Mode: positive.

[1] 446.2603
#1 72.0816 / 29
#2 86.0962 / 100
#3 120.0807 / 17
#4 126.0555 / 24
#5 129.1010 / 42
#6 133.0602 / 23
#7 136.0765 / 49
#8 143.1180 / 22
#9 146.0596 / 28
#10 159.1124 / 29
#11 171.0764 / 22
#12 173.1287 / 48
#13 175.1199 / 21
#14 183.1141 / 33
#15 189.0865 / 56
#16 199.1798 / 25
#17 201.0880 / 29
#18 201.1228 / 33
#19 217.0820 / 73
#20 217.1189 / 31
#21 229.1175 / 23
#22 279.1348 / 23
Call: Tentative composition C19H36N5O7+. RT 2.9 min.
Fragment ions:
  72.0816 C4H10N+
  86.0962 C5H12N+
  120.0807 C8H10N+
  126.0555 C6H8NO2+
  129.1010 C6H13N2O+
  133.0602 C4H9N2O3+
  143.1180 C7H15N2O+
  146.0596 C9H8NO+
  159.1124 C7H15N2O2+
  171.0764 C7H11N2O3+
  173.1287 C8H17N2O2+
  189.0865 C7H13N2O4+
  199.1798 C11H23N2O+
  201.0880 C11H11N3O+•
  201.1228 C9H17N2O3+
  217.0820 C8H13N2O5+
  217.1189 C9H17N2O4+
  229.1175 C10H17N2O4+

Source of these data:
Organism or sample type: Mus musculus
MS platform: maXis
Preparation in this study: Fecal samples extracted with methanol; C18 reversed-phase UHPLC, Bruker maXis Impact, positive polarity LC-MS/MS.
Extract: methanol
Material: feces
Method: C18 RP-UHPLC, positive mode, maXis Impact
Title: SEED Mouse Fecal
MassIVE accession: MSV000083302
